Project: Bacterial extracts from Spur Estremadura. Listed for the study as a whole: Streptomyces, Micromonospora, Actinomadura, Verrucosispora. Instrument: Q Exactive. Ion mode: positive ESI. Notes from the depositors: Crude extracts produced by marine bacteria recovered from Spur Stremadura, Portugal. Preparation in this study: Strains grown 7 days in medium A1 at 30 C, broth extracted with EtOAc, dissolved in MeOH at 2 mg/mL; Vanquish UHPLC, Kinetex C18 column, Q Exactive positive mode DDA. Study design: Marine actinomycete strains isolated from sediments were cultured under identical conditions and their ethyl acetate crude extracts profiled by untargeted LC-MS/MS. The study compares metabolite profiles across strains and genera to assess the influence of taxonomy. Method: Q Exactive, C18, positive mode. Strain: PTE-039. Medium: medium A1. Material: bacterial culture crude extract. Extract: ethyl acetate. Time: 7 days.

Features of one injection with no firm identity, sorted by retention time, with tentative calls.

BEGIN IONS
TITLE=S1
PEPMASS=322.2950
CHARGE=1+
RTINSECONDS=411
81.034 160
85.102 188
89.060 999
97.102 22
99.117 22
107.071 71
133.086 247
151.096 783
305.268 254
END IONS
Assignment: Tentatively 2-[2-(2-undecoxyethoxy)ethoxy]ethanol, CCCCCCCCCCCOCCOCCOCCO or a related isomer (C17H36O4, [M+NH4]+). Class: Organooxygen compounds.
Possible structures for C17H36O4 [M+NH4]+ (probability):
2-[2-(2-undecoxyethoxy)ethoxy]ethanol, CCCCCCCCCCCOCCOCCOCCO: 0.69
2-[2-[2-(9-methyldecoxy)ethoxy]ethoxy]ethanol, CC(C)CCCCCCCCOCCOCCOCCO: 0.07
other: 0.24
Annotated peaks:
m/z 81.034 C5H5O+
m/z 85.102 C6H13+
m/z 107.071 C4H11O3+
m/z 151.096 C6H15O4+ (loss of C11H25N)
m/z 305.268 C17H37O4+ (loss of NH3)

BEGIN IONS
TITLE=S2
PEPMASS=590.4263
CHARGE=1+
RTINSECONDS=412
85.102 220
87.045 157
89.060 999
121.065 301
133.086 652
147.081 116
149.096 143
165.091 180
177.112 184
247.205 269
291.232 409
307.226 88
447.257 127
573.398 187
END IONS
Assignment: Tentatively CCCCCCCCCc1ccc(OCCOCCOCCOCCOCCOCCOCCOCCO)cc1 or a related isomer (C31H56O9, [M+NH4]+).
Possible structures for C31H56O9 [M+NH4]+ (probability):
CCCCCCCCCc1ccc(OCCOCCOCCOCCOCCOCCOCCOCCO)cc1: 0.30
CCCCCCC(C)(C)c1ccc(OCCOCCOCCOCCOCCOCCOCCOCCO)cc1: 0.20
other: 0.50
Annotated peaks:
m/z 85.102 C6H13+
m/z 87.045 C4H7O2+
m/z 121.065 C8H9O+
m/z 147.081 C10H11O+
m/z 149.096 C10H13O+
m/z 165.091 C10H13O2+
m/z 247.205 C17H27O+
m/z 291.232 C19H31O2+
m/z 307.226 C19H31O3+
m/z 573.398 C31H57O9+ (loss of NH3)

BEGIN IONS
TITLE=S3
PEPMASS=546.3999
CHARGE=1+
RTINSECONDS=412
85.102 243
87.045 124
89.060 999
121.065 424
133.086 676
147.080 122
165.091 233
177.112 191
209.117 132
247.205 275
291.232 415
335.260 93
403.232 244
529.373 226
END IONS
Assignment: Tentatively CCCCCCCCCc1ccc(OCCOCCOCCOCCOCCOCCOCCO)cc1 or a related isomer (C29H52O8, [M+NH4]+).
Possible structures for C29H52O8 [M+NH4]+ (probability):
CCCCCCCCCc1ccc(OCCOCCOCCOCCOCCOCCOCCO)cc1: 0.22
CCCCCCC(C)(C)c1ccc(OCCOCCOCCOCCOCCOCCOCCO)cc1: 0.18
other: 0.60
Annotated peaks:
m/z 85.102 C6H13+
m/z 87.045 C4H7O2+
m/z 121.065 C8H9O+
m/z 147.080 C10H11O+
m/z 165.091 C10H13O2+
m/z 209.117 C12H17O3+
m/z 247.205 C17H27O+
m/z 291.232 C19H31O2+
m/z 403.232 C20H35O8+ (loss of C9H21N)
m/z 529.373 C29H53O8+ (loss of NH3)

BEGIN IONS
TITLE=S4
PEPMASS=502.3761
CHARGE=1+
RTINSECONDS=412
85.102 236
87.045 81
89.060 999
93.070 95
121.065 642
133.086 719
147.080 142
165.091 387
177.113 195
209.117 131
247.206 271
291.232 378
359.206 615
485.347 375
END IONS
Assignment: Tentatively CCCCCCCCCc1ccc(OCCOCCOCCOCCOCCOCCO)cc1 or a related isomer (C27H48O7, [M+NH4]+).
Possible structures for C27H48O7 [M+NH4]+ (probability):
CCCCCCC(C)(C)c1ccc(OCCOCCOCCOCCOCCOCCO)cc1: 0.21
CCCCCCCCCc1ccc(OCCOCCOCCOCCOCCOCCO)cc1: 0.14
other: 0.65
Annotated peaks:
m/z 85.102 C6H13+
m/z 87.045 C4H7O2+
m/z 93.070 C7H9+
m/z 121.065 C8H9O+
m/z 147.080 C10H11O+
m/z 165.091 C10H13O2+
m/z 209.117 C12H17O3+
m/z 247.206 C17H27O+
m/z 359.206 C18H31O7+ (loss of C9H21N)
m/z 485.347 C27H49O7+ (loss of NH3)

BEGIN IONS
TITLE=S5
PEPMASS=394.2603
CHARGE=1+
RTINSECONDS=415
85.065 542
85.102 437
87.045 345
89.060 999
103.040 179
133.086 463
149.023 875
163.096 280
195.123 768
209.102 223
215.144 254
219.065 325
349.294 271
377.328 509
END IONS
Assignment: Ion C22H36NO5+, likely [M+NH4]+ of C22H32O5; structure open. A better scan would help confirm this.
Possible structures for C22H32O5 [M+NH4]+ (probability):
1-O-nonyl 2-O-(oxolan-2-ylmethyl) benzene-1,2-dicarboxylate, CCCCCCCCCOC(=O)c1ccccc1C(=O)OCC1CCCO1: 0.22
other: 0.78
Annotated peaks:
m/z 85.065 C5H9O+
m/z 85.102 C6H13+
m/z 87.045 C4H7O2+
m/z 103.040 C4H7O3+
m/z 149.023 C8H5O3+
m/z 163.096 C7H15O4+
m/z 195.123 C8H19O5+ (loss of C14H17N)
m/z 215.144 C15H19O+ (loss of C7H17NO4)

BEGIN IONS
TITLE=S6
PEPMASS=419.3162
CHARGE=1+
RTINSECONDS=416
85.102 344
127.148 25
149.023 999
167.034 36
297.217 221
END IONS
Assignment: Tentatively Diisononyl phthalate, CC(C)CCCCCCOC(=O)c1ccccc1C(=O)OCCCCCCC(C)C or a related isomer (C26H42O4, [M+H]+). A better scan would help confirm this.
Possible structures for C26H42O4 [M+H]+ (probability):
Diisononyl phthalate, CC(C)CCCCCCOC(=O)c1ccccc1C(=O)OCCCCCCC(C)C: 0.57
Bis(3,5,5-trimethylhexyl) phthalate, CC(CCOC(=O)c1ccccc1C(=O)OCCC(C)CC(C)(C)C)CC(C)(C)C: 0.03
other: 0.40
Annotated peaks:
m/z 85.102 C6H13+
m/z 149.023 C8H5O3+

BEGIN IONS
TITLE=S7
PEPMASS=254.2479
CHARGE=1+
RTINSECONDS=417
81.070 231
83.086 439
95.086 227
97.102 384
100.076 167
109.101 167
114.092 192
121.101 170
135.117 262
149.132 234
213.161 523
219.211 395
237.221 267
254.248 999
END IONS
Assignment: Ion formula C16H32NO+; adduct and structure open.
Annotated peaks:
m/z 81.070 C6H9+ (loss of C10H23NO)
m/z 83.086 C6H11+ (loss of C10H21NO)
m/z 95.086 C7H11+ (loss of C9H21NO)
m/z 97.102 C7H13+ (loss of C9H19NO)
m/z 100.076 C5H10NO+ (loss of C11H22)
m/z 109.101 C8H13+ (loss of C8H19NO)
m/z 114.092 C6H12NO+ (loss of C10H20)
m/z 121.101 C9H13+ (loss of C7H19NO)
m/z 135.117 C10H15+ (loss of C6H17NO)
m/z 219.211 C16H27+ (loss of H2O + NH3)
m/z 237.221 C16H29O+ (loss of NH3)
m/z 254.248 C16H32NO+ (precursor)

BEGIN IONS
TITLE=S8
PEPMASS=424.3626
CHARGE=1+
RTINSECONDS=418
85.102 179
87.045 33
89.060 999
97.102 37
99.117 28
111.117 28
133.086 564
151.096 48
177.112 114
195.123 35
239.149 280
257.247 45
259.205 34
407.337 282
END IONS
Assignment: Tentatively Laureth-5, CCCCCCCCCCCCOCCOCCOCCOCCOCCO or a related isomer (C22H46O6, [M+NH4]+).
Possible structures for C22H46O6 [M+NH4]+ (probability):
Laureth-5, CCCCCCCCCCCCOCCOCCOCCOCCOCCO: 0.68
other: 0.32
Annotated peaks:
m/z 85.102 C6H13+
m/z 151.096 C6H15O4+
m/z 239.149 C10H23O6+ (loss of C12H27N)
m/z 407.337 C22H47O6+ (loss of NH3)

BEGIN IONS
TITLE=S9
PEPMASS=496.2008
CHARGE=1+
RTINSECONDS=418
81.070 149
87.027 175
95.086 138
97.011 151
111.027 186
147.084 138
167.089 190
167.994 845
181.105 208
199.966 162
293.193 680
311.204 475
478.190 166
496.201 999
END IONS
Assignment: Mass differences fit H2O to 478.190. Small ions: 95.086 C7H11+, 81.070 C6H9+. No formula scored well. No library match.

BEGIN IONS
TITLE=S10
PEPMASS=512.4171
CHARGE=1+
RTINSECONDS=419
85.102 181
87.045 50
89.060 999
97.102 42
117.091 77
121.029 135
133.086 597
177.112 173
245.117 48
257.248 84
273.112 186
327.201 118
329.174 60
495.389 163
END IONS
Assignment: Tentatively Dodecylheptaglycol, CCCCCCCCCCCCOCCOCCOCCOCCOCCOCCOCCO or a related isomer (C26H54O8, [M+NH4]+).
Possible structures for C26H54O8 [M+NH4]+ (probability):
Dodecylheptaglycol, CCCCCCCCCCCCOCCOCCOCCOCCOCCOCCOCCO: 0.69
other: 0.31
Annotated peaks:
m/z 85.102 C6H13+
m/z 87.045 C4H7O2+
m/z 89.060 C4H9O2+
m/z 97.102 C7H13+
m/z 117.091 C6H13O2+
m/z 121.029 C7H5O2+
m/z 133.086 C6H13O3+
m/z 177.112 C8H17O4+
m/z 257.248 C16H33O2+
m/z 327.201 C14H31O8+ (loss of C12H27N)
m/z 495.389 C26H55O8+ (loss of NH3)

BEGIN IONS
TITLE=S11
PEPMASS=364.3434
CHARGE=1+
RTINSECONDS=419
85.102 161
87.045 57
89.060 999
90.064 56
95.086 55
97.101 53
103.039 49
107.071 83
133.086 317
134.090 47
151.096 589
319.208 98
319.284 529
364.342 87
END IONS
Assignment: Tentatively 2-[2-(2-tetradecoxyethoxy)ethoxy]ethanol, CCCCCCCCCCCCCCOCCOCCOCCO or a related isomer (C20H42O4, [M+NH4]+). Class: Organooxygen compounds.
Possible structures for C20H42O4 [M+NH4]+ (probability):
2-[2-(2-tetradecoxyethoxy)ethoxy]ethanol, CCCCCCCCCCCCCCOCCOCCOCCO: 0.51
other: 0.49
Annotated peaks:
m/z 85.102 C6H13+
m/z 87.045 C4H7O2+
m/z 95.086 C7H11+
m/z 97.101 C7H13+
m/z 103.039 C4H7O3+
m/z 107.071 C4H11O3+
m/z 151.096 C6H15O4+
m/z 319.284 C18H39O4+ (loss of C2H7N)
m/z 364.342 C20H46NO4+ (precursor)

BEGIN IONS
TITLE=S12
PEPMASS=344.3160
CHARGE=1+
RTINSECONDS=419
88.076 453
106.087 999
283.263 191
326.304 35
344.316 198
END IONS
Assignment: Likely N,N-bis(2-hydroxyethyl)hexadecanamide, CCCCCCCCCCCCCCCC(=O)N(CCO)CCO or a close isomer (C20H41NO3, [M+H]+).
Possible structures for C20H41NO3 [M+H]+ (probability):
N,N-bis(2-hydroxyethyl)hexadecanamide, CCCCCCCCCCCCCCCC(=O)N(CCO)CCO: 0.78
other: 0.22
Annotated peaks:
m/z 88.076 C4H10NO+
m/z 106.087 C4H12NO2+
m/z 283.263 C18H35O2+ (loss of C2H7NO)
m/z 344.316 C20H42NO3+ (precursor)

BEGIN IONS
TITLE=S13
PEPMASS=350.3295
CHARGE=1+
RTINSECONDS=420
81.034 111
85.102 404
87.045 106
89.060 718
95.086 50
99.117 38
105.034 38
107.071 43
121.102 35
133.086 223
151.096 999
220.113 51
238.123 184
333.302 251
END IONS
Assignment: Mass differences fit NH3 to 333.302. Small ions: 133.086 C6H13O3+, 95.086 C7H11+, 89.060 C4H9O2+, 87.045 C4H7O2+, 85.102 C6H13+, 81.034 C5H5O+. Possible markers: 133.086 (polyethylene glycol unit), 89.060 (polyethylene glycol unit). No formula scored well. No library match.

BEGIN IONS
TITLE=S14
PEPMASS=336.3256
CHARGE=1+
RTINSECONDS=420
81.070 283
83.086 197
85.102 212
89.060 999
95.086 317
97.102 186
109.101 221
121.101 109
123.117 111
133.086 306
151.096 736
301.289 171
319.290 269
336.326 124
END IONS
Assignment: Tentative composition C22H42NO+. A better scan would help confirm this.

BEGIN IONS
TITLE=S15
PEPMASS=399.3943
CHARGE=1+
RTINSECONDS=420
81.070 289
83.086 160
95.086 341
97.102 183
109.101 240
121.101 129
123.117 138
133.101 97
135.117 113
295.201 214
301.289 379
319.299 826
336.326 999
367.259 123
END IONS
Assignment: Small ions: 135.117 C10H15+, 133.101 C10H13+, 123.117 C9H15+, 121.101 C9H13+, 109.101 C8H13+, 97.102 C7H13+, 95.086 C7H11+, 83.086 C6H11+, 81.070 C6H9+. Candidate ion formulas, none certain: C24H51N2O2+, score 0.21. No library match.
